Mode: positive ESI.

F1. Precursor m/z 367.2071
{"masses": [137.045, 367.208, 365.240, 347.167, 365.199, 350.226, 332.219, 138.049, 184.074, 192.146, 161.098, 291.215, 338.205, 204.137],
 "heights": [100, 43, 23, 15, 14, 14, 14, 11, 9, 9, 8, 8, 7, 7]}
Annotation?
Ion formula probably C20H31O6+. A better scan would help confirm this. Estimated probability 0.61. tR 3.7 min.
Assigned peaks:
367.208 precursor
137.045 C4H9O5+

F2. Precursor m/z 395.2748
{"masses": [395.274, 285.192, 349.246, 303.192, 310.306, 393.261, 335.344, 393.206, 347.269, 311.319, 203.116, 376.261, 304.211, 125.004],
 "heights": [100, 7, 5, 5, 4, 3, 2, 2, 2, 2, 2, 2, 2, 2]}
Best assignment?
Precursor loses CH4S to 347.269, C3H9NO2 to 304.211. Ranked ion formulas (unconfirmed): C18H39N2O7+ (score 0.13, explains 51%). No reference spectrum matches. tR 6.0 min.

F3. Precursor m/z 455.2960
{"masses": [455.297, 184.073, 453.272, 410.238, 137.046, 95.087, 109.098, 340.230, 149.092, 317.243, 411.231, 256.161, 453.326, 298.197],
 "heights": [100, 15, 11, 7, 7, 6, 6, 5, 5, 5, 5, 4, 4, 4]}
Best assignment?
Precursor loses C2H7N to 410.238. No formula scored well. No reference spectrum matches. tR 5.0 min.

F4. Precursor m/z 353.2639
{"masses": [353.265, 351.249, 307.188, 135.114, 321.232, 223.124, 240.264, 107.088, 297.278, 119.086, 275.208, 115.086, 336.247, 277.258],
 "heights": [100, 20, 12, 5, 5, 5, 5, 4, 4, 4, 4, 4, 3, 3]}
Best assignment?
Ion formula probably C21H37O4+. A better scan would help confirm this. tR 6.5 min.

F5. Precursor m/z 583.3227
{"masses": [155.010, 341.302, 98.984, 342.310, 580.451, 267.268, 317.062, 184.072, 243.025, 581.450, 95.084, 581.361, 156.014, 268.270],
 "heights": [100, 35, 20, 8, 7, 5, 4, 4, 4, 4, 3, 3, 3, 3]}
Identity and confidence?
Probably LPI 18:0, C27H53O12P, as [M+H-H2O]+. Estimated probability 0.75. tR 6.6 min.
Assigned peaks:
341.302 C21H41O3+
267.268 C18H35O+
155.010 C3H8O5P+
98.984 H4O4P+

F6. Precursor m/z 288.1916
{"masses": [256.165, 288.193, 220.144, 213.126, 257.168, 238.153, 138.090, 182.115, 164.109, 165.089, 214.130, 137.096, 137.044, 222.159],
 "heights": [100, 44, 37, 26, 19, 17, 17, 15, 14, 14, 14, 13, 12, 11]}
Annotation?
C13H26N3O4+; most likely C13H25N3O4 as [M+H]+. No structure assigned. A better scan would help confirm this. Estimated probability 0.85. tR 2.5 min.
Structure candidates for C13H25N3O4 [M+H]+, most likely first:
Val-Gly-Ile, CCC(C)C(NC(=O)CNC(=O)C(N)C(C)C)C(=O)O, p=8%
Gly-Val-Ile, CCC(C)C(NC(=O)C(NC(=O)CN)C(C)C)C(=O)O, p=5%
Gly-Ile-Val, CCC(C)C(NC(=O)CN)C(=O)NC(C(=O)O)C(C)C, p=4%
not listed, p=83%
Assigned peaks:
288.193 precursor
256.165 C12H22N3O3+ (CH4O lost)
238.153 C12H20N3O2+ (CH6O2 lost)
222.159 C12H20N3O+ (CH6O3 lost)
220.144 C12H18N3O+ (CH8O3 lost)
138.090 C8H12NO+
137.096 C9H13O+

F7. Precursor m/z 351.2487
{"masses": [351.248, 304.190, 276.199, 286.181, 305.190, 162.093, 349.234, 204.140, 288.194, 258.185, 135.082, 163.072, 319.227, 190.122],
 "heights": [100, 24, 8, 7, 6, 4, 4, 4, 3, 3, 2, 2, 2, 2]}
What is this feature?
No formula scored well. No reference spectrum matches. tR 6.3 min.

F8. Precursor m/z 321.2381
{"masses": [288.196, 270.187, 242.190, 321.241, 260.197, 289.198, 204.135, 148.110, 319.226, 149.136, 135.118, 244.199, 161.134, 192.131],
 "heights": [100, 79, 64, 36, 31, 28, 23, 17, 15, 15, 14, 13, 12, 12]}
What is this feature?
Fragments with one fitting formula: 135.118 C10H15+. No formula scored well. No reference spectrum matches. tR 6.9 min.

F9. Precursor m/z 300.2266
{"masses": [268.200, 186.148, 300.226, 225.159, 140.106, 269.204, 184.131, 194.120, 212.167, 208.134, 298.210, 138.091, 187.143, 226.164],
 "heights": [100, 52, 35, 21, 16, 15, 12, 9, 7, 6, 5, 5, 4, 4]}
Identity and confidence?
Precursor loses CH4O to 268.200. Ranked ion formulas (unconfirmed): C15H30N3O3+ (score 0.20, explains 67%). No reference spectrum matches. tR 3.9 min.

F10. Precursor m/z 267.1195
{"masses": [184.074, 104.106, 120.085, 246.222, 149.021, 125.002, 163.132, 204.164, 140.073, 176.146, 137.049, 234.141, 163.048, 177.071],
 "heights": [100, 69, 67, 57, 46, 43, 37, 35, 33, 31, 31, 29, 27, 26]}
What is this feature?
Fragments with one fitting formula: 163.132 C8H19O3+, 104.106 C5H14NO+. Commonly read as 104.106 (choline), though other structures fit. No formula scored well. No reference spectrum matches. tR 3.5 min.

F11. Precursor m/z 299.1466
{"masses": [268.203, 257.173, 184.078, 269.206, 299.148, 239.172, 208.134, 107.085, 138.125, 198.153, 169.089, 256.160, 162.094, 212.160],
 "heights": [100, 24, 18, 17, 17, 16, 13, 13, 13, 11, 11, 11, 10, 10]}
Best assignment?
Ion formula C13H24NaO6+; adduct and structure open. This ion alone may not settle the call. Some main peaks are unassigned, so the spectrum may be mixed. tR 4.0 min.

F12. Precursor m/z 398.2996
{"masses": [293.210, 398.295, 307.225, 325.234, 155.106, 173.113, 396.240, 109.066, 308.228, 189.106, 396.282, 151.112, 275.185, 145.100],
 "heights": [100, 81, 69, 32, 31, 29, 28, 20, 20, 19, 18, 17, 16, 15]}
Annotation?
No formula scored well. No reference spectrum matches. tR 4.5 min.

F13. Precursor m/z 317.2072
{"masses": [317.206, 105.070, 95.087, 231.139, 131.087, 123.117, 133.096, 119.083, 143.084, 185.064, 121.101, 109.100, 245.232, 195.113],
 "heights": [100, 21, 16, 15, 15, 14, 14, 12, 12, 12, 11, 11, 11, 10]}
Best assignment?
Ion formula C18H30NaO3+; adduct and structure open. This ion alone may not settle the call. tR 6.2 min.

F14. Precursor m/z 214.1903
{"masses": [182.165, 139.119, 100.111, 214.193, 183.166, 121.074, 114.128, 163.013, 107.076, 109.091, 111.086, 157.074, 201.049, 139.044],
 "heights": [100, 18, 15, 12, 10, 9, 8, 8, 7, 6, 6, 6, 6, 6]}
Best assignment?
Precursor loses CH4O to 182.165. Fragments with one fitting formula: 114.128 C7H16N+, 100.111 C6H14N+. No formula scored well. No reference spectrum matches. tR 3.6 min.

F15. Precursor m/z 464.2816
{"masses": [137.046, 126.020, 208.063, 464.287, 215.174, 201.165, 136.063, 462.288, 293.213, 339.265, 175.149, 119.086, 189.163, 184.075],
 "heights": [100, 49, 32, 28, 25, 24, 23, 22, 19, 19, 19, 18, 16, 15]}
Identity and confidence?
Ion formula probably C26H42NO4S+. Likely class: Steroids and steroid derivatives. Estimated probability 0.80. tR 4.3 min.
Assigned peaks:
464.287 precursor
339.265 C24H35O+
208.063 C7H14NO4S+
201.165 C15H21+
189.163 C14H21+
184.075 C12H10NO+
175.149 C13H19+
126.020 C5H4NO3+
119.086 C9H11+

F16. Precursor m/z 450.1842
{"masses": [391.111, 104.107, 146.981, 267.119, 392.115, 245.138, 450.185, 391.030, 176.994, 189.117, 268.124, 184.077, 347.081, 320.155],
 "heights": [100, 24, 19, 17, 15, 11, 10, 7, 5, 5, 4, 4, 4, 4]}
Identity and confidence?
Probably LPC 9:1;O2, C17H34NO9P, as [M+Na]+. Estimated probability 0.87. tR 2.9 min.
Assigned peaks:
450.185 precursor
391.111 C14H25NaO9P+ (C3H9N lost)
267.119 C12H20NaO5+
245.138 C12H21O5+
146.981 C2H5NaO4P+
104.107 C5H14NO+

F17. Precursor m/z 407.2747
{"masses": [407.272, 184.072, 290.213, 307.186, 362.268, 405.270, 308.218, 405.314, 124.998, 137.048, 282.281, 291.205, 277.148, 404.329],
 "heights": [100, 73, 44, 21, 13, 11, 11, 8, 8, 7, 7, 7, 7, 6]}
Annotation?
No formula scored well. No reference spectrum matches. tR 6.5 min.

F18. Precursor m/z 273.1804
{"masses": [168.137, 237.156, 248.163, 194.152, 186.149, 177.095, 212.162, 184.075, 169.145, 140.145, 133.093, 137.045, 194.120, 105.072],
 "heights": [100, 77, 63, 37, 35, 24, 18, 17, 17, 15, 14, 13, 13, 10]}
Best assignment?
[M+H]+ of C13H24N2O4; probably N-octanoylglutamine, CCCCCCCC(=O)NC(CCC(N)=O)C(=O)O or a near isomer. Likely class: Carboxylic acids and derivatives. A better scan would help confirm this. Estimated probability 0.72. tR 3.6 min.
Structure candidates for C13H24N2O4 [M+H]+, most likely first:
N-octanoylglutamine, CCCCCCCC(=O)NC(CCC(N)=O)C(=O)O, p=40%
not listed, p=60%
Assigned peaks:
212.162 C12H22NO2+ (CH3NO2 lost)
194.152 C12H20NO+ (CH5NO3 lost)
186.149 C10H20NO2+ (C3H5NO2 lost)
168.137 C10H18NO+
140.145 C9H18N+

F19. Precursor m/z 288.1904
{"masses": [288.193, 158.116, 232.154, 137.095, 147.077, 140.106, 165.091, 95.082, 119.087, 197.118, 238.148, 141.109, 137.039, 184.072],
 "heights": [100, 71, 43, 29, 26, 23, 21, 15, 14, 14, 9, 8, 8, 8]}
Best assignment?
Ranked ion formulas (unconfirmed): C13H26N3O4+ (score 0.34, explains 63%). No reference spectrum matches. tR 2.9 min.

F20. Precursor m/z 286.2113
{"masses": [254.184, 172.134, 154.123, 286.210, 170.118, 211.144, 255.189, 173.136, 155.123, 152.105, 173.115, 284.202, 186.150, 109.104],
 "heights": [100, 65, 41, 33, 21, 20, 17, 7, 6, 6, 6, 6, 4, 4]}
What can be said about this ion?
Precursor loses CH4O to 254.184. Ranked ion formulas (unconfirmed): C14H28N3O3+ (score 0.44, explains 66%). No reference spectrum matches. tR 3.4 min.

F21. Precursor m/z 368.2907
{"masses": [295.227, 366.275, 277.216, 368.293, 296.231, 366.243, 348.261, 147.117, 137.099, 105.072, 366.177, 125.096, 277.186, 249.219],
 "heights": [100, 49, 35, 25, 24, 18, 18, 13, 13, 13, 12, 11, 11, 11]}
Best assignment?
Ion formula probably C20H38N3O3+. This ion alone may not settle the call. Estimated probability 0.70. tR 4.6 min.
Assigned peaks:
368.293 precursor
295.227 C18H31O3+ (C2H7N3 lost)
277.216 C18H29O2+ (C2H9N3O lost)
147.117 C11H15+
125.096 C8H13O+

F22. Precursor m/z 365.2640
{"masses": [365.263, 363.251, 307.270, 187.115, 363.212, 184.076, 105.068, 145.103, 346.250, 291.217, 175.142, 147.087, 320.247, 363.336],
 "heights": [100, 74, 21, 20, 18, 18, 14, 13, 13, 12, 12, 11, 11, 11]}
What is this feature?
No formula scored well. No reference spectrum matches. tR 6.1 min.

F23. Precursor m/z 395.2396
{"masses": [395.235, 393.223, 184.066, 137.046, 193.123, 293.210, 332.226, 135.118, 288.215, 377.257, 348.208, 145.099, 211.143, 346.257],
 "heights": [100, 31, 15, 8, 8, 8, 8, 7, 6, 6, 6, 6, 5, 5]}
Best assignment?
Fragments with one fitting formula: 135.118 C10H15+. No formula scored well. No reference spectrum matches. tR 4.6 min.

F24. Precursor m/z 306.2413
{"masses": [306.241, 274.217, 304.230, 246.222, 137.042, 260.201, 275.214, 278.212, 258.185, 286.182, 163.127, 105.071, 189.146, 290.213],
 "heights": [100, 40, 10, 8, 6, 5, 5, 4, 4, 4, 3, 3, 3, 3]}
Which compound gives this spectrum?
Ion formula probably C19H32NO2+. Estimated probability 0.80. tR 4.5 min.
Assigned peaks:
306.241 precursor
290.213 C18H28NO2+ (CH4 lost)
278.212 C17H28NO2+ (C2H4 lost)
274.217 C18H28NO+ (CH4O lost)
260.201 C17H26NO+ (C2H6O lost)
258.185 C17H24NO+ (C2H8O lost)
246.222 C17H28N+ (C2H4O2 lost)
105.071 C8H9+

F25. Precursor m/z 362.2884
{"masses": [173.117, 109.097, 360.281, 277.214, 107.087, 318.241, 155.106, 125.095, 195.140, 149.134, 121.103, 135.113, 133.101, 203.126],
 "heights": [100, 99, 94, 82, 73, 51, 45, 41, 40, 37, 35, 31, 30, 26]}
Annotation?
Ion formula probably C19H40NO5+. Estimated probability 0.79. tR 5.0 min.
Assigned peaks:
277.214 C18H29O2+ (CH11NO3 lost)
203.126 C10H19O4+
173.117 C9H17O3+
155.106 C9H15O2+
149.134 C11H17+
133.101 C10H13+
125.095 C8H13O+
107.087 C8H11+

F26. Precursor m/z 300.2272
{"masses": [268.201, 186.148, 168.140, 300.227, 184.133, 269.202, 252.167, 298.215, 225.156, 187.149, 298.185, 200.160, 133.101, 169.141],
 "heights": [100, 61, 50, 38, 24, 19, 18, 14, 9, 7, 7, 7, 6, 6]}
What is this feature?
Precursor loses CH4O to 268.201. Fragments with one fitting formula: 133.101 C10H13+. No formula scored well. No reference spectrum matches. tR 3.7 min.

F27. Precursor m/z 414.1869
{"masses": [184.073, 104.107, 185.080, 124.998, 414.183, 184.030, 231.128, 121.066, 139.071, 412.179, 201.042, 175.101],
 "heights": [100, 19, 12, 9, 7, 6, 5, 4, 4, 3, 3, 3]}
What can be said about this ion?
A weak lead: LPC 8:1;O2, C16H32NO9P, [M+H]+. Estimated probability 0.76. tR 2.4 min.
Assigned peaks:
185.080 C9H13O4+
184.073 C5H15NO4P+
121.066 C8H9O+
104.107 C5H14NO+

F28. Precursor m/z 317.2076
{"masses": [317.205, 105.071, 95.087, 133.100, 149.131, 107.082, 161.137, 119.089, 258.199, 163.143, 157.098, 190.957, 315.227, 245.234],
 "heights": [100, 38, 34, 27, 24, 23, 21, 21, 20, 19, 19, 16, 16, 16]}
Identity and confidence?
Ion formula C18H30NaO3+; adduct and structure open. This ion alone may not settle the call. tR 6.2 min.

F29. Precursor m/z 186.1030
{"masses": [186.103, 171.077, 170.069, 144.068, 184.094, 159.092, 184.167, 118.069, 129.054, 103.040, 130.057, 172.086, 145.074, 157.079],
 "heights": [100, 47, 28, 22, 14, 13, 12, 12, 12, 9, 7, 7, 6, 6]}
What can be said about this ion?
Precursor loses HCN to 159.092. No formula scored well. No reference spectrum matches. tR 3.8 min.

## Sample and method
Source given for the study: animalia
Mass spectrometer: maXis
Preparation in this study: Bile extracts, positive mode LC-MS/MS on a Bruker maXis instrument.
Method: positive mode LC-MS/MS, maXis
Material: bile
Study: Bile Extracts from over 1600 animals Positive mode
